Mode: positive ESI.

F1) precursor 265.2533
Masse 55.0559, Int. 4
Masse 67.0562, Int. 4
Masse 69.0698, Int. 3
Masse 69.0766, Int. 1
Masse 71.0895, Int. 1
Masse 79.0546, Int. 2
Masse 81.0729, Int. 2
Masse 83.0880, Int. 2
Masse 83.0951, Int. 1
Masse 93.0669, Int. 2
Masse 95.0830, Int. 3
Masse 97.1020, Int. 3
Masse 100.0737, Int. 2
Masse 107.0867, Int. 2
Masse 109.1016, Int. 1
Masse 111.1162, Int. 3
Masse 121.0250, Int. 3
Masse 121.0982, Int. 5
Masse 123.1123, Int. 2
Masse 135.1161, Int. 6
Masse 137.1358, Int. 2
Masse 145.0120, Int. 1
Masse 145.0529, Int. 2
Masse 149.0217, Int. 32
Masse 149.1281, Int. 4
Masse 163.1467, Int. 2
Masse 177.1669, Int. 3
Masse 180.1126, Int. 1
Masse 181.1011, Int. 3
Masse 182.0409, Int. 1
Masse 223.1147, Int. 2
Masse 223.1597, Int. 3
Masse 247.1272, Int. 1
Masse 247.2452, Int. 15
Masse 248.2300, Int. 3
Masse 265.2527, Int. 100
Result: Tentative composition C18H33O+. Another ion of the same compound would help confirm this. Elutes at 2.8 min.

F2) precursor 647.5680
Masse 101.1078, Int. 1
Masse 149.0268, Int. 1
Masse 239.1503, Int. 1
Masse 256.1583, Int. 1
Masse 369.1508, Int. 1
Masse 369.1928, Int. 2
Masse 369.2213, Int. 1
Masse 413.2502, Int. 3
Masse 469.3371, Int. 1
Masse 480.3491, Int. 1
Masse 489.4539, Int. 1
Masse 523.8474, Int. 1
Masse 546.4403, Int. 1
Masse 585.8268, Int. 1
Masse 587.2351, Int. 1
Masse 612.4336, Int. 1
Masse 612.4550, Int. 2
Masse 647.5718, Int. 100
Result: Ion formula C38H76N2NaO4+; adduct and structure open. Another ion of the same compound would help confirm this. Elutes at 3.9 min.

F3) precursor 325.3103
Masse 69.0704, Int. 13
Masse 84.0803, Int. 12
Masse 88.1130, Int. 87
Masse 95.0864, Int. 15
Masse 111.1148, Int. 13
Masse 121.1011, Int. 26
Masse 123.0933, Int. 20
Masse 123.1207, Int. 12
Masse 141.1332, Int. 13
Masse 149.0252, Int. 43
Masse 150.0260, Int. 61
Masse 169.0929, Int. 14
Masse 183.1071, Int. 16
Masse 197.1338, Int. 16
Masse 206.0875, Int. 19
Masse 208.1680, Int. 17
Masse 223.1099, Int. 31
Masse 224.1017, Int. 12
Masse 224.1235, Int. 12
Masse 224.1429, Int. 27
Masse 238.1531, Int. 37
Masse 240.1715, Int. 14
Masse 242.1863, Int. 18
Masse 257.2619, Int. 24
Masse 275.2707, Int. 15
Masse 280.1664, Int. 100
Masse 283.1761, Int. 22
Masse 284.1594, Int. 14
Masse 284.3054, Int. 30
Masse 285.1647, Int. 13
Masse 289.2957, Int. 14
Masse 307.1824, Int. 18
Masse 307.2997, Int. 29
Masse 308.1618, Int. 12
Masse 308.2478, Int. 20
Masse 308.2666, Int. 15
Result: Losses from the precursor: H2O to 307.2997. By mass alone: 121.1011 C9H13+, 95.0864 C7H11+, 88.1130 C5H14N+, 84.0803 C5H10N+, 69.0704 C5H9+. No formula scored well. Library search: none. Elutes at 3.8 min.

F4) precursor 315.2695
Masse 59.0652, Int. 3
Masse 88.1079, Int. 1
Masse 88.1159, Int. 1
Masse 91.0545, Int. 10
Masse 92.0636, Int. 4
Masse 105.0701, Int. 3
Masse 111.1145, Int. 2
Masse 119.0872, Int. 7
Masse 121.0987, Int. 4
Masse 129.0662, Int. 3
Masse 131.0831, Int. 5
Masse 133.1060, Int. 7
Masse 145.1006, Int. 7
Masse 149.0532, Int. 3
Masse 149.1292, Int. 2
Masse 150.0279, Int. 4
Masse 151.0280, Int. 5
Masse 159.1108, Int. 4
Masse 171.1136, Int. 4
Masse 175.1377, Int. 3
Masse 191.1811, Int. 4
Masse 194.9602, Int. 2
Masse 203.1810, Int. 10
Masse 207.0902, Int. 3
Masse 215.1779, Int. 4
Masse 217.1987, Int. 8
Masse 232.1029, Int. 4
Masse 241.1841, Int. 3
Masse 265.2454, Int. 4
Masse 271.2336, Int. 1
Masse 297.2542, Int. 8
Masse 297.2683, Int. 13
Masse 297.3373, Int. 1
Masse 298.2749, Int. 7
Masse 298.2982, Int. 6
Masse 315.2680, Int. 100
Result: Tentative composition C22H35O+. Possibly formed in the source. Elutes at 2.8 min.

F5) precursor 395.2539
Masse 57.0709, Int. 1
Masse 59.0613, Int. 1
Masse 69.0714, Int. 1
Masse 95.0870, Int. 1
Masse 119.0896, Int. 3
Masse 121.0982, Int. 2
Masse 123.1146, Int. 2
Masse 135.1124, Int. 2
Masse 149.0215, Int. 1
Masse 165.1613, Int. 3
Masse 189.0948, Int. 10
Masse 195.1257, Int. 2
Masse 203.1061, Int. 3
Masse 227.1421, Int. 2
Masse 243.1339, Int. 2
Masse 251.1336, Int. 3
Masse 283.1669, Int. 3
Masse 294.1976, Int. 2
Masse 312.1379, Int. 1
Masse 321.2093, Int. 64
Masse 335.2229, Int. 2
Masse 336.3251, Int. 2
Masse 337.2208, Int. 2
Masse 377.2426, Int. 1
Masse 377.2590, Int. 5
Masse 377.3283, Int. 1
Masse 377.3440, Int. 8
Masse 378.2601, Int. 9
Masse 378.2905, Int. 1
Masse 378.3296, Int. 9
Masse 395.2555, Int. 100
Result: Tentative composition C21H40KO4+. Another ion of the same compound would help confirm this. Elutes at 2.8 min.

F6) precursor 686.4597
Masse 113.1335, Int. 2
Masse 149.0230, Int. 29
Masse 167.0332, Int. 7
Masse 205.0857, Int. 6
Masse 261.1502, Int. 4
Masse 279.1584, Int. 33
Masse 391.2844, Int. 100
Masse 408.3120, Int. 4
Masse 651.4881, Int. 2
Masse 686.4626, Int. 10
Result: Candidate ion formulas, none certain: C40H64NO8+, score 0.11. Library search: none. Elutes at 3.7 min.

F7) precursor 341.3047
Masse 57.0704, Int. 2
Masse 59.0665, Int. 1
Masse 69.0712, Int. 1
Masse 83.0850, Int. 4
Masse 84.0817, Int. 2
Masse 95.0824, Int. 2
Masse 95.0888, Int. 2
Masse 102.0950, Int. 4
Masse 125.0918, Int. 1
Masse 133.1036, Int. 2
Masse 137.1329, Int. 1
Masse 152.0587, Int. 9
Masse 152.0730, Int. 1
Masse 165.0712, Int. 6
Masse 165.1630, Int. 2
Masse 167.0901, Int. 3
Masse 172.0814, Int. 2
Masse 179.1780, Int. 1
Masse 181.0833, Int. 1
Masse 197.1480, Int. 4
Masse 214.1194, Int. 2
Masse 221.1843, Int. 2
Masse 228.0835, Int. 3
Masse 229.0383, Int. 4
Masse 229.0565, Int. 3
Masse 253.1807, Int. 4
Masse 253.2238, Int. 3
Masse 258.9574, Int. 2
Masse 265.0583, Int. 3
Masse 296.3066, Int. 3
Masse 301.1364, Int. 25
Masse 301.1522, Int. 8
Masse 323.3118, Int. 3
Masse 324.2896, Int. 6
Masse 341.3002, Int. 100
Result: By mass alone: 165.1630 C12H21+, 84.0817 C5H10N+, 83.0850 C6H11+, 57.0704 C4H9+. No formula scored well. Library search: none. Elutes at 2.8 min.

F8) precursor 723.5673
Masse 184.0730, Int. 3 <C5H15NO4P+>
Masse 256.2630, Int. 4 <C16H34NO+>
Masse 413.2682, Int. 2 <C19H42O7P+>
Masse 445.3369, Int. 1
Masse 540.5021, Int. 12
Masse 608.5893, Int. 1
Masse 625.5411, Int. 1
Masse 663.4359, Int. 1
Masse 663.5394, Int. 1 <C36H76N2O6P+ (loss of C2H4O2)>
Masse 664.4904, Int. 14 <C35H71NO8P+ (loss of C3H9N)>
Masse 706.4662, Int. 1
Masse 721.2864, Int. 1
Masse 723.5582, Int. 100 <precursor>
Result: Probably SM 33:0;O4, C38H79N2O8P, as [M+H]+. Estimated probability 0.72. Elutes at 3.9 min.

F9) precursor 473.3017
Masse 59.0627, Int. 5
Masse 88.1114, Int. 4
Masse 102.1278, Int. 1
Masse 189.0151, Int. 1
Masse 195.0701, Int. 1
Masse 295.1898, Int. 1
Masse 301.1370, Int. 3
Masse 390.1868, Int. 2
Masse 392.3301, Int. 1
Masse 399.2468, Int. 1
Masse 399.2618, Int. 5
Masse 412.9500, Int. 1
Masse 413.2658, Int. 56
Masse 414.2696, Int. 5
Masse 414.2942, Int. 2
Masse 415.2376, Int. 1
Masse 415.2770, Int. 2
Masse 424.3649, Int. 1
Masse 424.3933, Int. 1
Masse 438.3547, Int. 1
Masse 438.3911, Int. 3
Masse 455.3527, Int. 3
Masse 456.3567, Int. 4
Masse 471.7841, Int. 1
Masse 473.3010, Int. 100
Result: Tentative composition C27H46KO4+. Another ion of the same compound would help confirm this. Elutes at 3.6 min.

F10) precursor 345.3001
Masse 57.0732, Int. 4
Masse 67.0568, Int. 1
Masse 71.0872, Int. 4
Masse 81.0705, Int. 2
Masse 83.0866, Int. 2
Masse 85.1015, Int. 2
Masse 95.0866, Int. 4
Masse 97.1024, Int. 2
Masse 109.1012, Int. 3
Masse 123.1148, Int. 1
Masse 137.1312, Int. 1
Masse 229.1024, Int. 1
Masse 235.2420, Int. 2
Masse 253.2530, Int. 20 <C17H33O+ (loss of C3H8O3)>
Masse 262.9797, Int. 1
Masse 271.2629, Int. 6 <C17H35O2+ (loss of C3H6O2)>
Masse 285.1659, Int. 6
Masse 327.2895, Int. 100 <C20H39O3+ (loss of H2O)>
Masse 328.0829, Int. 7
Masse 328.2978, Int. 1
Masse 345.3000, Int. 30 <precursor>
Result: A weak lead: MG 17:0, C20H40O4, [M+H]+. Estimated probability 0.62. Elutes at 3.1 min.

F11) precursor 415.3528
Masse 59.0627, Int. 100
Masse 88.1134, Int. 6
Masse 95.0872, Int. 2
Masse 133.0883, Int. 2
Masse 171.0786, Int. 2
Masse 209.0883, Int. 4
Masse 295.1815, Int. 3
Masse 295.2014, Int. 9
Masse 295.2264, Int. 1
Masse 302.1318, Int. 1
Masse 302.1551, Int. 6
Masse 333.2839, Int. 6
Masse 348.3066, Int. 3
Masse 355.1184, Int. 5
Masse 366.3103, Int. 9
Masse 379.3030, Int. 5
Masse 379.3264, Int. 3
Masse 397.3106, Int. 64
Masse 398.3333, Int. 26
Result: Ion formula C23H47N2O4+; adduct and structure open. Another ion of the same compound would help confirm this. Elutes at 2.8 min.

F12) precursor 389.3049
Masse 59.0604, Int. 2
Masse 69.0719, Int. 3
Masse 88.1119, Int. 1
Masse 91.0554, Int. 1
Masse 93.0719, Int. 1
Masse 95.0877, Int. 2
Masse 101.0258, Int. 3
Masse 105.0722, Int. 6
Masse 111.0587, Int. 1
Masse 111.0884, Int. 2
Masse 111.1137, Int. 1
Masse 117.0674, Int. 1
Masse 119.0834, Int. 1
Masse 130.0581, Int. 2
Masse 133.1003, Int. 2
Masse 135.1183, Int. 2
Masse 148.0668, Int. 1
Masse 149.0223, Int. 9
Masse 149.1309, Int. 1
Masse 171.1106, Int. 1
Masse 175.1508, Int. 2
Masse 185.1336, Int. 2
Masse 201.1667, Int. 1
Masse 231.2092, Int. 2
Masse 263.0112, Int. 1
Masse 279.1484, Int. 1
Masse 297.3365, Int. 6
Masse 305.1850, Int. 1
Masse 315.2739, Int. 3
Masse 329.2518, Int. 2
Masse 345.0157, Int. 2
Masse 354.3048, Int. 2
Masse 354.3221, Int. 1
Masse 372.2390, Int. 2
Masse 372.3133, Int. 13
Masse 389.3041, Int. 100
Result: By mass alone: 88.1119 C5H14N+, 59.0604 C2H7N2+. No formula scored well. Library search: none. Elutes at 2.8 min.

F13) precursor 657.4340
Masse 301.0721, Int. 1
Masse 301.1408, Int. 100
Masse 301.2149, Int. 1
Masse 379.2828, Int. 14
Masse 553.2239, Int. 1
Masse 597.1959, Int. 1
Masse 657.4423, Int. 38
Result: Candidate ion formulas, none certain: C37H62NaO8+, score 0.12. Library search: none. Elutes at 2.8 min.

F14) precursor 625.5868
Masse 301.1359, Int. 1
Masse 307.3116, Int. 17 <C20H39N2+>
Masse 308.2962, Int. 30 <C20H38NO+>
Masse 325.3221, Int. 19 <C20H41N2O+>
Masse 326.3052, Int. 1
Masse 510.4547, Int. 1
Masse 589.5663, Int. 84 <C38H73N2O2+ (loss of 2 H2O)>
Masse 590.4332, Int. 1
Masse 607.4656, Int. 1
Masse 607.5804, Int. 26 <C38H75N2O3+ (loss of H2O)>
Masse 625.5888, Int. 100 <precursor>
Result: Tentatively CCCCCCC(O)CCCCCCCCCCC(=O)NCCNC(=O)CCCCCCCCCCC(O)CCCCCC or a related isomer (C38H76N2O4, [M+H]+). Class: Fatty Acyls. Estimated probability 0.51. Elutes at 3.9 min.
Chance of each structure for C38H76N2O4 [M+H]+: CCCCCCC(O)CCCCCCCCCCC(=O)NCCNC(=O)CCCCCCCCCCC(O)CCCCCC 51%; something else 49%

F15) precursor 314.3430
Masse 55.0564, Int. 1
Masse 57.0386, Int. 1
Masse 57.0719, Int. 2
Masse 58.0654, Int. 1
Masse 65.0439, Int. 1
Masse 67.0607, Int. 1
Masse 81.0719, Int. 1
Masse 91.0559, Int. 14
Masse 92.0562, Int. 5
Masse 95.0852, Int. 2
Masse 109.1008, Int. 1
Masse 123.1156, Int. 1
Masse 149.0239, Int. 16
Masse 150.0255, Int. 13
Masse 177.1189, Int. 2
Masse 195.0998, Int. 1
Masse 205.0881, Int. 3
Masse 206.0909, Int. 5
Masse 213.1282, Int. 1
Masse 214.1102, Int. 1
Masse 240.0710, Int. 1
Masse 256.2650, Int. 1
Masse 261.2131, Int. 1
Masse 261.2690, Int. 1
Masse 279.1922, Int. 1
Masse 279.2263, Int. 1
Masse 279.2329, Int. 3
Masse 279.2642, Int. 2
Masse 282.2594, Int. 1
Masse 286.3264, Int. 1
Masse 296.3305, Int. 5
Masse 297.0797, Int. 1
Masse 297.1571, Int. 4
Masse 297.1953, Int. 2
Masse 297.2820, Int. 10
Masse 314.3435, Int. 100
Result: Losses from the precursor: H2O to 296.3305. By mass alone: 109.1008 C8H13+, 95.0852 C7H11+, 58.0654 C3H8N+. No formula scored well. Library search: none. Elutes at 2.7 min.

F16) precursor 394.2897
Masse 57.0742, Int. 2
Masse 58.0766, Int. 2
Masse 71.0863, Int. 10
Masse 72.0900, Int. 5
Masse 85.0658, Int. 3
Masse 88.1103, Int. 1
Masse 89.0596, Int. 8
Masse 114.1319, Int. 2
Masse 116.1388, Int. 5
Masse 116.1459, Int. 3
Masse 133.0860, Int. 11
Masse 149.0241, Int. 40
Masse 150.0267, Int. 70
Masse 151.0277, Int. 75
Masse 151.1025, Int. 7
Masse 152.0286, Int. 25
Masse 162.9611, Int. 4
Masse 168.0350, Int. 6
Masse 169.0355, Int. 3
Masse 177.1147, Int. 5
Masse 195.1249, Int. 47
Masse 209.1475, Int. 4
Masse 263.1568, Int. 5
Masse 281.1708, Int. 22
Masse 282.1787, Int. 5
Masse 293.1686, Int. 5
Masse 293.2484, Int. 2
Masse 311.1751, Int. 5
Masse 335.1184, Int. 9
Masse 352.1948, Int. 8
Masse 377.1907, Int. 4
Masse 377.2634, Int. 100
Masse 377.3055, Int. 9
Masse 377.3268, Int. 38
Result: Losses from the precursor: NH3 to 377.2634. By mass alone: 89.0596 C4H9O2+, 71.0863 C5H11+. No formula scored well. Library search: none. Elutes at 3.7 min.

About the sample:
Organism: Mus musculus
Genotype: wild type
Material: macrophages
Treatment: adipocyte conditioned medium, palmitate + oleate
Method: QTOF positive mode
Dataset: Metabolomics Workbench ST000684 - GNPS - Effect of fatty acids on macrophage (wild type versus knockout) lipid levels
